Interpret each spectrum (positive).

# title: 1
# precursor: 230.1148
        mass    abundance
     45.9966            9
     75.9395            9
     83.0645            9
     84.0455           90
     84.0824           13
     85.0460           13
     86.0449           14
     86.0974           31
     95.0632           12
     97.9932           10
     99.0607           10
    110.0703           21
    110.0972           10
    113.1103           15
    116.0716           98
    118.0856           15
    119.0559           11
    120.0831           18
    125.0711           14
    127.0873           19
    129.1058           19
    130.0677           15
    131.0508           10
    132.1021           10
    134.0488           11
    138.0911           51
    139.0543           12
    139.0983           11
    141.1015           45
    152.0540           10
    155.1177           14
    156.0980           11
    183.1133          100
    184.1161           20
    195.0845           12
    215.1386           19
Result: Small ions: 118.0856 C5H12NO2+, 116.0716 C5H10NO2+, 110.0972 C7H12N+, 86.0974 C5H12N+, 84.0824 C5H10N+, 84.0455 C4H6NO+. Often a marker: 86.0974 (leucine or isoleucine immonium), 84.0455 (glutamate or glutamine fragment); isomers are possible. Ranked ion formulas (unconfirmed): C9H16N3O4+, score 0.12. tR 1.9 min.

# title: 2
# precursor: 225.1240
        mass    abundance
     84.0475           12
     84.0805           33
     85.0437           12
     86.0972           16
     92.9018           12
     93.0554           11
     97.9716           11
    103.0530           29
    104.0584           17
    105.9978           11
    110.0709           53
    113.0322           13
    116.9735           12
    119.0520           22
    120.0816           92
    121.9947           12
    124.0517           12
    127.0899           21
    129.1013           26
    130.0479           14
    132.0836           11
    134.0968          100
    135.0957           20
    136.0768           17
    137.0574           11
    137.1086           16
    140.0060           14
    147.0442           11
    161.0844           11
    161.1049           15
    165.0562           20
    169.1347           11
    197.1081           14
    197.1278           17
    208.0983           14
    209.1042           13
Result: Ion formula probably C11H17N2O3+. tR 2.3 min.
Peak formulas, by exact mass: 208.0983: C11H14NO3+ loss of NH3; 197.1278: C10H17N2O2+ loss of CO; 169.1347: C9H17N2O+ loss of C2O2; 165.0562: C9H9O3+ loss of C2H8N2; 147.0442: C9H7O2+ loss of C2H10N2O; 137.1086: C8H13N2+ loss of C3H4O3; 136.0768: C8H10NO+ loss of C3H7NO2; 134.0968: C9H12N+ loss of C2H5NO3; 129.1013: C6H13N2O+ loss of C5H4O2; 120.0816: C8H10N+; 103.0530: C8H7+; 93.0554: C3H9O3+; 86.0972: C5H12N+; 84.0805: C5H10N+

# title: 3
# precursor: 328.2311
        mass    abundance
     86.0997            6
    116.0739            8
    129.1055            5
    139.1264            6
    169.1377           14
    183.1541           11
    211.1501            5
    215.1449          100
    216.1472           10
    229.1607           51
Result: Ranked ion formulas (unconfirmed): C18H34NO2S+, score 0.16. tR 2.9 min.

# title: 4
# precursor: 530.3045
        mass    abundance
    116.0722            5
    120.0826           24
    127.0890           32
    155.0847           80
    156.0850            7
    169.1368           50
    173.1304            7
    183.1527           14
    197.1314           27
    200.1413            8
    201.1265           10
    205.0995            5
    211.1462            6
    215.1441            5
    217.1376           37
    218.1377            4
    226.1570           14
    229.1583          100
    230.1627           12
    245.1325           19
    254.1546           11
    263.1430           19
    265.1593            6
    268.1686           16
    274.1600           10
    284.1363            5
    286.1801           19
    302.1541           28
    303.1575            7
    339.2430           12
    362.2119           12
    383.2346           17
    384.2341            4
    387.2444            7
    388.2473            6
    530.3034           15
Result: Tentatively CCC(C)C(NC(=O)C1CCCN1C(=O)CNC(=O)C1CCCN1C(=O)C(N)Cc1ccccc1)C(=O)O or a related isomer (C27H39N5O6, [M+H]+). Class: Polypeptides. tR 3.7 min.
Peak formulas, by exact mass: 530.3034: C27H40N5O6+ precursor; 387.2444: C26H31N2O+; 384.2341: C20H34NO6+; 383.2346: C23H31N2O3+; 286.1801: C18H24NO2+; 274.1600: C20H20N+; 265.1593: C19H21O+; 263.1430: C19H19O+; 254.1546: C17H20NO+; 245.1325: C19H17+; 229.1583: C16H21O+; 215.1441: C15H19O+; 201.1265: C14H17O+; 197.1314: C15H17+; 173.1304: C8H17N2O2+; 155.0847: C12H11+; 120.0826: C8H10N+; 116.0722: C5H10NO2+
Candidates for C27H39N5O6 [M+H]+, with the chance of each: CCC(C)C(NC(=O)C1CCCN1C(=O)CNC(=O)C1CCCN1C(=O)C(N)Cc1ccccc1)C(=O)O (36%); CC(C)CC(NC(=O)C1CCCN1C(=O)CNC(=O)C1CCCN1C(=O)C(N)Cc1ccccc1)C(=O)O (in silico) (8%); CCC(C)C(NC(=O)C1CCCN1C(=O)C(Cc1ccccc1)NC(=O)C1CCCN1C(=O)CN)C(=O)O (4%); something else (52%)

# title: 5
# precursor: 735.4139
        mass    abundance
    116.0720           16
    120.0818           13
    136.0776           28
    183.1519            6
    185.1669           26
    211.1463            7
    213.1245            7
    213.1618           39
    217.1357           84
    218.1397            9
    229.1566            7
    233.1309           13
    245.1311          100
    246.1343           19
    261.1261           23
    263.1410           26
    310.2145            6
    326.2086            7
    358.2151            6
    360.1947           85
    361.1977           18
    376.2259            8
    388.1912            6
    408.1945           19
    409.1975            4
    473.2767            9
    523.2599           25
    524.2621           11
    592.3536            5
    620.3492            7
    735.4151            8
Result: Tentatively CC(C)CC(N)C(=O)NC(C(=O)NC(Cc1ccc(O)cc1)C(=O)N1CCCC1C(=O)NC(Cc1ccccc1)C(=O)N1CCCC1C(=O)O)C(C)C or a related isomer (C39H54N6O8, [M+H]+). Class: Polypeptides. tR 4.1 min.
Peak formulas, by exact mass: 735.4151: C39H55N6O8+ precursor; 620.3492: C34H46N5O6+; 523.2599: C28H35N4O6+; 217.1357: C13H17N2O+; 213.1245: C10H17N2O3+; 185.1669: C10H21N2O+; 136.0776: C8H10NO+; 120.0818: C8H10N+; 116.0720: C5H10NO2+
Candidates for C39H54N6O8 [M+H]+, with the chance of each: CC(C)CC(N)C(=O)NC(C(=O)NC(Cc1ccc(O)cc1)C(=O)N1CCCC1C(=O)NC(Cc1ccccc1)C(=O)N1CCCC1C(=O)O)C(C)C (38%); CCC(C)C(NC(=O)C(N)C(C)C)C(=O)NC(Cc1ccc(O)cc1)C(=O)N1CCCC1C(=O)NC(Cc1ccccc1)C(=O)N1CCCC1C(=O)O (in silico) (3%); something else (59%)

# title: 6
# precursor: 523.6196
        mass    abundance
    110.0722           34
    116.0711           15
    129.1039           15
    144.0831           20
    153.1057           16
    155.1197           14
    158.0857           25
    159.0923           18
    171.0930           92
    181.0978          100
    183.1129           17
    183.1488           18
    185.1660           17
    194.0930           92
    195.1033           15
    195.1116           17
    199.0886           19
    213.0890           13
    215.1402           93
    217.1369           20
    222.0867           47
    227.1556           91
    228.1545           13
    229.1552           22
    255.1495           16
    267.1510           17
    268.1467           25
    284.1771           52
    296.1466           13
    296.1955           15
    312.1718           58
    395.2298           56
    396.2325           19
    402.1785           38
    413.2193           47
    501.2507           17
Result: Small ions: 155.1197 C8H15N2O+, 129.1039 C6H13N2O+, 116.0711 C5H10NO2+. tR 4.2 min.

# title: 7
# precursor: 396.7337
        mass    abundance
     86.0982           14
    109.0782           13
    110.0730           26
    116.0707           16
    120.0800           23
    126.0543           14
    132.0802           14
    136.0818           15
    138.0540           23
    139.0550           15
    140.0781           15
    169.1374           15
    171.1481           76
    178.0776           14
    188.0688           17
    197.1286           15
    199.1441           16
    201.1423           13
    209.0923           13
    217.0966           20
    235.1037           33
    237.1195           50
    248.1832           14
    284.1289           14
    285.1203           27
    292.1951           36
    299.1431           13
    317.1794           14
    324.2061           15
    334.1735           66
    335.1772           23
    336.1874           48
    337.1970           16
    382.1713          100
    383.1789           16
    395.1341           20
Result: Small ions: 116.0707 C5H10NO2+, 86.0982 C5H12N+. tR 4.3 min.

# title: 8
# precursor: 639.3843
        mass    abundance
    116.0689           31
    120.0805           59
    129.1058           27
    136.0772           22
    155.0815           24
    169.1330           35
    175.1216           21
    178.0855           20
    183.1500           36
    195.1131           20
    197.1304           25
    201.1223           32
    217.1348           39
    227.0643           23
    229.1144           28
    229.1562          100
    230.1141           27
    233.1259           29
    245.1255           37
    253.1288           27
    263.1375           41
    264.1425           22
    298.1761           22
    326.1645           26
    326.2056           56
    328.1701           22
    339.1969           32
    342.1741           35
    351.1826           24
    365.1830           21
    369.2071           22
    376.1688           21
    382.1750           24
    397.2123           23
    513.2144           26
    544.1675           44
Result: Small ions: 116.0689 C5H10NO2+. tR 4.3 min.

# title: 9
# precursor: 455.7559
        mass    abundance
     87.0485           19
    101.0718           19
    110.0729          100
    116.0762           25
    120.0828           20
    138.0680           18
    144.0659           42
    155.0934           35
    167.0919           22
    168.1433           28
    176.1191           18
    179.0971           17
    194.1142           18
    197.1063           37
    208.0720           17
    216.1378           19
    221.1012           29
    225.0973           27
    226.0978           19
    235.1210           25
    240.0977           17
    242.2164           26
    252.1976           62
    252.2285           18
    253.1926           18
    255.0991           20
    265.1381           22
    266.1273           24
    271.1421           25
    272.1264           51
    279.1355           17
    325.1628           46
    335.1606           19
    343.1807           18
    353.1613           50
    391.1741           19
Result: Small ions: 101.0718 C4H9N2O+. tR 4.6 min.

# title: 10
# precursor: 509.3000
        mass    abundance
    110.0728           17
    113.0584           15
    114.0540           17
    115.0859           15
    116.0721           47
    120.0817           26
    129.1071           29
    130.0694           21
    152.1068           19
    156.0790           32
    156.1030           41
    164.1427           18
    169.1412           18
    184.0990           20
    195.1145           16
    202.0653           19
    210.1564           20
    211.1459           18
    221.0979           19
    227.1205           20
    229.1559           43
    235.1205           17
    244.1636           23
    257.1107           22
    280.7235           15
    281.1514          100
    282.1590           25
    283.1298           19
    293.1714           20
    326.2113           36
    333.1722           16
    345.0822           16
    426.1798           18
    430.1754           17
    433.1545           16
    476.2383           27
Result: C25H41N4O7+; most likely C25H40N4O7 as [M+H]+. No structure assigned. A better scan would help confirm this. tR 4.7 min.
Peak formulas, by exact mass: 333.1722: C19H25O5+; 283.1298: C13H19N2O5+; 281.1514: C14H21N2O4+; 244.1636: C11H22N3O3+; 229.1559: C11H21N2O3+; 227.1205: C14H15N2O+; 221.0979: C16H13O+; 195.1145: C10H15N2O2+; 164.1427: C11H18N+; 156.1030: C8H14NO2+; 152.1068: C9H14NO+; 120.0817: C8H10N+; 116.0721: C5H10NO2+; 115.0859: C5H11N2O+; 114.0540: C5H8NO2+

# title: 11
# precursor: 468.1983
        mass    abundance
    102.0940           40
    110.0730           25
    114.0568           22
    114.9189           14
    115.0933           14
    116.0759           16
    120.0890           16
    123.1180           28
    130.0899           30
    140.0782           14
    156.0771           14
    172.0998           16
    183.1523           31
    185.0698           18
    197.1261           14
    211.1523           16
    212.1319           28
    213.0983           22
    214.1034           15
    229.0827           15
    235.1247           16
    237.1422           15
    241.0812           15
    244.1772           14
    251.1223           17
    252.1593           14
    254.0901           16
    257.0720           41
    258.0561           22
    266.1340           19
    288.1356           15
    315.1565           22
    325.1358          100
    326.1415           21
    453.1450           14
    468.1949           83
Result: Precursor loses C6H12O6 to 288.1356. Small ions: 123.1180 C9H15+, 114.0568 C5H8NO2+. tR 4.8 min.

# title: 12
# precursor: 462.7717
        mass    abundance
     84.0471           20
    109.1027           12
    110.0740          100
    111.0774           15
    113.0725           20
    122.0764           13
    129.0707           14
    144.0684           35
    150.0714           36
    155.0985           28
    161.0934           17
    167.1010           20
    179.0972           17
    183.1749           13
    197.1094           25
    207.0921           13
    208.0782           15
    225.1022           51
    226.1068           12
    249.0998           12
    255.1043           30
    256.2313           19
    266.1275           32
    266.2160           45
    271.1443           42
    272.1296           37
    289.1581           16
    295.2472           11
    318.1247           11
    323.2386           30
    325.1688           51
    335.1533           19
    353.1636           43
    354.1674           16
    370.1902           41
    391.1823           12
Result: Small ions: 113.0725 C5H9N2O+, 109.1027 C8H13+. tR 4.9 min.

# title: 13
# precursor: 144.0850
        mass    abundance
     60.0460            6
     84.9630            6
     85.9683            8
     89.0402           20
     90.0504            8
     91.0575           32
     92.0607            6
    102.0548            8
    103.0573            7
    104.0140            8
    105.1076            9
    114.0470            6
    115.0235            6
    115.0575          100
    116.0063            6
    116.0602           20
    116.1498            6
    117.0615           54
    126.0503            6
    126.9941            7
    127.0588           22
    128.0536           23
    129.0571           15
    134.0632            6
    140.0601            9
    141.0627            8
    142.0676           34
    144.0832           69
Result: Precursor loses NH3 to 127.0588. Ranked ion formulas (unconfirmed): C7H14NS+, score 0.64. The first would be C7H13NS as [M+H]+. Under C7H14NS+: assigned ions: 128.0536 C6H10NS+, 127.0588 C7H11S+, 115.0575 C6H11S+, 103.0573 C5H11S+, 91.0575 C4H11S+, 89.0402 C4H9S+. tR 4.9 min.

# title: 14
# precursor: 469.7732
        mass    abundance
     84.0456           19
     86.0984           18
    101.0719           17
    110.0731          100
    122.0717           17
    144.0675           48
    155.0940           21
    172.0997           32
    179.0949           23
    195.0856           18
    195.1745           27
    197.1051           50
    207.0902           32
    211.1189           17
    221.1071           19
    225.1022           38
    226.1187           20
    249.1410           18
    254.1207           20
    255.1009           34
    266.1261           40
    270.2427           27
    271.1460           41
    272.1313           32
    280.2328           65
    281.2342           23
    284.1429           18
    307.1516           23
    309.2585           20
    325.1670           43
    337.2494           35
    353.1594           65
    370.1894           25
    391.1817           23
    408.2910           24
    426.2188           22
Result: Small ions: 101.0719 C4H9N2O+, 86.0984 C5H12N+, 84.0456 C4H6NO+. Often a marker: 86.0984 (leucine or isoleucine immonium), 84.0456 (glutamate or glutamine fragment); isomers are possible. tR 5.1 min.

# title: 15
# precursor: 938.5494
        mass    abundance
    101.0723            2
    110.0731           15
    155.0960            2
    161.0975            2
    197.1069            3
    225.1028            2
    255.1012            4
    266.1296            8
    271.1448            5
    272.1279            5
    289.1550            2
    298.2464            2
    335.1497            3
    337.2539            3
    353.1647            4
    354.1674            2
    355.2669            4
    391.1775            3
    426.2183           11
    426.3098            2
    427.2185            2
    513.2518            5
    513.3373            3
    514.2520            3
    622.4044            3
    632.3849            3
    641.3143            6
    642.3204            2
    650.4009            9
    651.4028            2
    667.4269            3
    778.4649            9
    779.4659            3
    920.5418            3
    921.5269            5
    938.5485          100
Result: Precursor loses NH3 to 921.5269, H2O to 920.5418. Small ions: 101.0723 C4H9N2O+. tR 5.1 min.

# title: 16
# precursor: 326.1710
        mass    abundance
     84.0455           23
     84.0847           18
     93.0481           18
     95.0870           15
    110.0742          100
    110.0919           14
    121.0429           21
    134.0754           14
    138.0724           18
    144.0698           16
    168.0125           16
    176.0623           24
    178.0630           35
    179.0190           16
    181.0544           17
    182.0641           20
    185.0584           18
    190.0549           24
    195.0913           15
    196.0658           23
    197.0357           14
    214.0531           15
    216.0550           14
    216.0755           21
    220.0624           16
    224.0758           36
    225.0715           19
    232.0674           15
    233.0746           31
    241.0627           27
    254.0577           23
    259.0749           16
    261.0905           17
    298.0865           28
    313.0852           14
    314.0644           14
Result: Small ions: 95.0870 C7H11+, 84.0455 C4H6NO+. Often a marker: 84.0455 (glutamate or glutamine fragment); isomers are possible. tR 5.2 min.

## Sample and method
Source given for the study: environmental samples
Instrument: maXis
Study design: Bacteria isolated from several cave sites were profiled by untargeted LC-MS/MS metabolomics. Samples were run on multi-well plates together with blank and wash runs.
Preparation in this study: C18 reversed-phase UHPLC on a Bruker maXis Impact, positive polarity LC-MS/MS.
Setting: cave
Material: bacterial isolate
Data set: Cave Bacteria Metabolic Profiling
